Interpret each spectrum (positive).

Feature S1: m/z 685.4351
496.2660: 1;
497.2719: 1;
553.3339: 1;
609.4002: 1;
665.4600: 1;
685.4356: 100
Best ion formula, uncertain: C42H63NaO4P+. Another ion of the same compound would help confirm this. It comes off at 625 s.

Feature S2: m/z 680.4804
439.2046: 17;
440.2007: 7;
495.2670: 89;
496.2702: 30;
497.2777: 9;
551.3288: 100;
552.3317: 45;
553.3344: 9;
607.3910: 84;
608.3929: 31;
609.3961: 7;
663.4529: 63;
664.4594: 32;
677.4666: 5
Peaks explained: 663.4529 C42H64O4P+, 607.3910 C38H56O4P+, 551.3288 C34H48O4P+, 495.2670 C30H40O4P+, 440.2007 C25H31NO4P+, 439.2046 C26H32O4P+. Best ion formula, uncertain: C42H67NO4P+. Class: Organic phosphoric acids and derivatives. Estimated probability 0.86. It comes off at 626 s.

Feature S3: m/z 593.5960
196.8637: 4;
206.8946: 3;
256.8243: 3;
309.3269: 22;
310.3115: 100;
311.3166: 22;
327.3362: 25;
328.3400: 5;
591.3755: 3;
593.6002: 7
Likely CCCCCCCCCCCCCCCCCC(=O)NCCNC(=O)CCCCCCCCCCCCCCCCC or a close isomer (C38H76N2O2, [M+H]+). Class: Fatty Acyls. Estimated probability 0.75. It comes off at 634 s.
Structure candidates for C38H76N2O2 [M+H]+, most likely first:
CCCCCCCCCCCCCCCCCC(=O)NCCNC(=O)CCCCCCCCCCCCCCCCC, p=75%
something else, p=25%

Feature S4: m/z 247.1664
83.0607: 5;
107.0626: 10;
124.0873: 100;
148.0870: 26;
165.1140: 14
Main product ions: 165.1140 C8H13N4+, 148.0870 C8H10N3+, 83.0607 C4H7N2+. Best ion formula, uncertain: C12H19N6+. Estimated probability 0.74. It comes off at 676 s.

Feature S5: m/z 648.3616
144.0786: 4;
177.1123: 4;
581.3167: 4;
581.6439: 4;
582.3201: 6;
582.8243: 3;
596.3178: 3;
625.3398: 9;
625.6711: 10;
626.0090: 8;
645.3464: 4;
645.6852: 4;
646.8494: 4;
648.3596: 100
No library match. No formula scored well. It comes off at 728 s.

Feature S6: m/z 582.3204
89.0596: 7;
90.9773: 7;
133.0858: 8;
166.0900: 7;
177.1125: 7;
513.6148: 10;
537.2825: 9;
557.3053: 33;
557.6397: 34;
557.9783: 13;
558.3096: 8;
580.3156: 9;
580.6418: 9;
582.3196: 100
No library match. No formula scored well. Low-mass fragments fit 89.0596 C4H9O2+. Often a marker: 89.0596 (polyethylene glycol unit); isomers are possible. It comes off at 728 s.

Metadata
Organism: Homo sapiens
MS platform: impact
Material: intestinal biopsy
Clinical group: inflammatory bowel disease
MassIVE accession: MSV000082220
